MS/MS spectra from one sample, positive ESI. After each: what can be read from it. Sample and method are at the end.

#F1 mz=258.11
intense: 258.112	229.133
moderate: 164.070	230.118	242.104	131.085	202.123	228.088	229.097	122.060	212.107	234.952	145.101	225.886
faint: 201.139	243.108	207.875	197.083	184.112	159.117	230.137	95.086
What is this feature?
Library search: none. Formula: undetermined. Fragments with one fitting formula: 159.117 C12H15+, 131.085 C10H11+, 122.060 C7H8NO+, 95.086 C7H11+. RT = 180 s

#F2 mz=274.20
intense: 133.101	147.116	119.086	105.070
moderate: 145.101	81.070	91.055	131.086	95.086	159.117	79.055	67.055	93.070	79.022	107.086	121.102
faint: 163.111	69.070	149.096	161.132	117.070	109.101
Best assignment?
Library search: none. Formula: undetermined. Fragments with one fitting formula: 109.101 C8H13+, 95.086 C7H11+, 81.070 C6H9+, 69.070 C5H9+, 67.055 C5H7+. RT = 191 s

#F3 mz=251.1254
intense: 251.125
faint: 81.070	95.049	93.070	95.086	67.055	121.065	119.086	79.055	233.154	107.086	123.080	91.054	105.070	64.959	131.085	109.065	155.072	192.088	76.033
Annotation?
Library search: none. Formula: undetermined. Fragments with one fitting formula: 109.065 C7H9O+, 107.086 C8H11+, 95.086 C7H11+, 95.049 C6H7O+, 93.070 C7H9+, 81.070 C6H9+, 79.055 C6H7+, 67.055 C5H7+. RT = 190 s

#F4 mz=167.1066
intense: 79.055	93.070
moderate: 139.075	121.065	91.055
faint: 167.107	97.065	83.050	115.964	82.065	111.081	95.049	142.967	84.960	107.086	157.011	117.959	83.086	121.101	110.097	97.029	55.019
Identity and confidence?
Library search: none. Formula: undetermined. Fragments with one fitting formula: 121.065 C8H9O+, 111.081 C7H11O+, 107.086 C8H11+, 97.065 C6H9O+, 95.049 C6H7O+, 93.070 C7H9+, 91.055 C7H7+, 83.050 C5H7O+, 79.055 C6H7+. Commonly read as 91.055 (benzyl or tropylium), though other structures fit. RT = 183 s

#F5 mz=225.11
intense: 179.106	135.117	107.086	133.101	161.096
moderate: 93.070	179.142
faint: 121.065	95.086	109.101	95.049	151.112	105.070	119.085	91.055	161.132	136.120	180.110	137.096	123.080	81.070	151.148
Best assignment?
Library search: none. Formula: undetermined. Fragments with one fitting formula: 109.101 C8H13+, 95.086 C7H11+. RT = 183 s

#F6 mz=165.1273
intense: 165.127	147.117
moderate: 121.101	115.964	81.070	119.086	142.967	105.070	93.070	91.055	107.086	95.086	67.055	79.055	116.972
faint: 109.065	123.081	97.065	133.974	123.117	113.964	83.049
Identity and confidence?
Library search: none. Formula: undetermined. Fragments with one fitting formula: 123.081 C8H11O+, 119.086 C9H11+, 109.065 C7H9O+, 107.086 C8H11+, 105.070 C8H9+, 97.065 C6H9O+, 95.086 C7H11+, 93.070 C7H9+, 91.055 C7H7+, 83.049 C5H7O+, 81.070 C6H9+, 79.055 C6H7+, 67.055 C5H7+. Commonly read as 91.055 (benzyl or tropylium), though other structures fit. RT = 191 s

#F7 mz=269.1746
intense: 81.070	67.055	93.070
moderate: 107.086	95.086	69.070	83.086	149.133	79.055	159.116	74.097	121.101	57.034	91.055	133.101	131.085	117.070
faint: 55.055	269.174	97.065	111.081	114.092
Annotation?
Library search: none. Formula: undetermined. Fragments with one fitting formula: 149.133 C11H17+, 111.081 C7H11O+, 107.086 C8H11+, 97.065 C6H9O+, 95.086 C7H11+, 93.070 C7H9+, 91.055 C7H7+, 83.086 C6H11+, 81.070 C6H9+, 79.055 C6H7+, 74.097 C4H12N+, 69.070 C5H9+, 67.055 C5H7+, 57.034 C3H5O+, 55.055 C4H7+. Commonly read as 91.055 (benzyl or tropylium), though other structures fit. RT = 187 s

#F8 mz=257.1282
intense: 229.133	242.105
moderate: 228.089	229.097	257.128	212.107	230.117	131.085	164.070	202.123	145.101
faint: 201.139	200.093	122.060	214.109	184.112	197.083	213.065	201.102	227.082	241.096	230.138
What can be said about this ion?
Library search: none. Formula: undetermined. Fragments with one fitting formula: 131.085 C10H11+, 122.060 C7H8NO+. RT = 179 s

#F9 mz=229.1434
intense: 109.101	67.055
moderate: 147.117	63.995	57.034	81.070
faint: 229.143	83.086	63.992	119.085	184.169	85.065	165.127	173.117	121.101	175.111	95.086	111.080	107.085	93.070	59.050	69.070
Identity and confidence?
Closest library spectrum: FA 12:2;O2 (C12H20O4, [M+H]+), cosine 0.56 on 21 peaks; too weak to name it. Formula: undetermined. Fragments with one fitting formula: 109.101 C8H13+, 83.086 C6H11+, 81.070 C6H9+, 67.055 C5H7+, 57.034 C3H5O+. RT = 191 s

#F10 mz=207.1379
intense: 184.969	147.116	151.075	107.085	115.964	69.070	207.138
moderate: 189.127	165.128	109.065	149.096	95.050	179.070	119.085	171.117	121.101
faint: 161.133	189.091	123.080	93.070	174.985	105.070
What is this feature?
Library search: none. Formula: undetermined. Fragments with one fitting formula: 165.128 C11H17O+, 161.133 C12H17+, 149.096 C10H13O+, 123.080 C8H11O+, 119.085 C9H11+, 109.065 C7H9O+, 107.085 C8H11+, 105.070 C8H9+, 95.050 C6H7O+, 93.070 C7H9+, 69.070 C5H9+. RT = 187 s

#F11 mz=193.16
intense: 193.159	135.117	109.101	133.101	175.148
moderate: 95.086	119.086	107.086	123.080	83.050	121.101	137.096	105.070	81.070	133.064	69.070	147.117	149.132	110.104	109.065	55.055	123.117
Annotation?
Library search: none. Formula: undetermined. Fragments with one fitting formula: 149.132 C11H17+, 137.096 C9H13O+, 123.080 C8H11O+, 119.086 C9H11+, 109.101 C8H13+, 109.065 C7H9O+, 107.086 C8H11+, 105.070 C8H9+, 95.086 C7H11+, 83.050 C5H7O+, 81.070 C6H9+, 69.070 C5H9+, 55.055 C4H7+. RT = 180 s

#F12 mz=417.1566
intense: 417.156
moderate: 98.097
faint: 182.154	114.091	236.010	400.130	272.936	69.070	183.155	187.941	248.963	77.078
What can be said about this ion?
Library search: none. Formula: undetermined. Fragments with one fitting formula: 114.091 C6H12NO+, 98.097 C6H12N+. RT = 192 s

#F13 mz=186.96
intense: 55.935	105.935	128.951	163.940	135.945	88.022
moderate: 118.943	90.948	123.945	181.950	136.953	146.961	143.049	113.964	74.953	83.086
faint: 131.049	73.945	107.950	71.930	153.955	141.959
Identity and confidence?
Reads as inorganic or metal-containing ion. (p = 0.80). RT = 192 s

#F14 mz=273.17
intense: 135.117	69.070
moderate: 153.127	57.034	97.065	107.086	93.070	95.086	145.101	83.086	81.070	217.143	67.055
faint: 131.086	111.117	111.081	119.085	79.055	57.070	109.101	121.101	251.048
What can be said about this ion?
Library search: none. Formula: undetermined. Fragments with one fitting formula: 111.117 C8H15+, 111.081 C7H11O+, 109.101 C8H13+, 107.086 C8H11+, 97.065 C6H9O+, 95.086 C7H11+, 93.070 C7H9+, 83.086 C6H11+, 81.070 C6H9+, 79.055 C6H7+, 69.070 C5H9+, 67.055 C5H7+, 57.070 C4H9+, 57.034 C3H5O+. RT = 182 s

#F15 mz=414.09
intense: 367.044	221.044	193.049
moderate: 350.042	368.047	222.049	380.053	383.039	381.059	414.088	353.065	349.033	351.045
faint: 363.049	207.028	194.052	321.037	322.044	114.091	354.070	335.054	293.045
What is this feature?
Ion formula probably C21H17O9+. What was isolated is the M+1 isotope of that ion. (p = 0.85). RT = 185 s

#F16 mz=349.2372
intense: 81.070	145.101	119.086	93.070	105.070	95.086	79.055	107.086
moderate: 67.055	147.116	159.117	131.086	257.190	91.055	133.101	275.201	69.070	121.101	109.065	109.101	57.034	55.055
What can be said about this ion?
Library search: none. Formula: undetermined. Fragments with one fitting formula: 159.117 C12H15+, 131.086 C10H11+, 119.086 C9H11+, 109.101 C8H13+, 109.065 C7H9O+, 107.086 C8H11+, 105.070 C8H9+, 95.086 C7H11+, 93.070 C7H9+, 91.055 C7H7+, 81.070 C6H9+, 79.055 C6H7+, 69.070 C5H9+, 67.055 C5H7+, 57.034 C3H5O+, 55.055 C4H7+. Commonly read as 91.055 (benzyl or tropylium), though other structures fit. RT = 190 s

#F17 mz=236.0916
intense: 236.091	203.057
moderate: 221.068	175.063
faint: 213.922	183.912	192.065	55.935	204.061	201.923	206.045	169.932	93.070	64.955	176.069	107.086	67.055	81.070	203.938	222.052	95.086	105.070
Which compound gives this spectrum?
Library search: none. Formula: undetermined. Fragments with one fitting formula: 93.070 C7H9+. RT = 183 s

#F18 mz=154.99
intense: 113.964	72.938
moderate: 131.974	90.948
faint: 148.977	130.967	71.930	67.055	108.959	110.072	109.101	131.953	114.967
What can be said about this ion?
Reads as inorganic or metal-containing ion. (p = 0.80). RT = 188 s

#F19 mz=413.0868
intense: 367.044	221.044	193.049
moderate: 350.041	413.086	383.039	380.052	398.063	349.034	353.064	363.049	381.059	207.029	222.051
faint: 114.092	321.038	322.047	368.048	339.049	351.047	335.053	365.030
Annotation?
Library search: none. Formula: undetermined. Fragments with one fitting formula: 114.092 C6H12NO+. RT = 184 s

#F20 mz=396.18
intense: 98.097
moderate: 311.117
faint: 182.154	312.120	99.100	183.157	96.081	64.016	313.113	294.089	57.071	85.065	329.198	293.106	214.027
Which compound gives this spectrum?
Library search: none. Formula: undetermined. Fragments with one fitting formula: 98.097 C6H12N+. RT = 192 s

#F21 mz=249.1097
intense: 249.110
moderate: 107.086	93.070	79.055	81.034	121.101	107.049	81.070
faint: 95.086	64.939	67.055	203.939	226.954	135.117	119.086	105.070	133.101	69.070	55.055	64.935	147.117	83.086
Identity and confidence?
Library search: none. Formula: undetermined. Fragments with one fitting formula: 119.086 C9H11+, 107.086 C8H11+, 107.049 C7H7O+, 105.070 C8H9+, 95.086 C7H11+, 93.070 C7H9+, 83.086 C6H11+, 81.070 C6H9+, 81.034 C5H5O+, 79.055 C6H7+, 69.070 C5H9+, 67.055 C5H7+, 55.055 C4H7+. RT = 180 s

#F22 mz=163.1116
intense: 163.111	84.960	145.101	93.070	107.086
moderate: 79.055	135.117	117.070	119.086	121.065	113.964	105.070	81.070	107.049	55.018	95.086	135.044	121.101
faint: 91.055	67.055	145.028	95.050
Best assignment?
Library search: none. Formula: undetermined. Fragments with one fitting formula: 121.065 C8H9O+, 119.086 C9H11+, 117.070 C9H9+, 107.086 C8H11+, 107.049 C7H7O+, 105.070 C8H9+, 95.086 C7H11+, 95.050 C6H7O+, 93.070 C7H9+, 91.055 C7H7+, 81.070 C6H9+, 79.055 C6H7+, 67.055 C5H7+, 55.018 C3H3O+. Commonly read as 91.055 (benzyl or tropylium), though other structures fit. RT = 181 s

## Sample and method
Sample origin: Euphorbiaceae
Acquired on: Q-Exactive Plus
Preparation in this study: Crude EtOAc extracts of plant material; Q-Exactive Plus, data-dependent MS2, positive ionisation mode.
Method: Q-Exactive Plus, ddMS2, positive mode
Material: plant crude extract
Setting: New Caledonia
Extract: ethyl acetate
Study: New Caledonian Euphorbiaceae part1
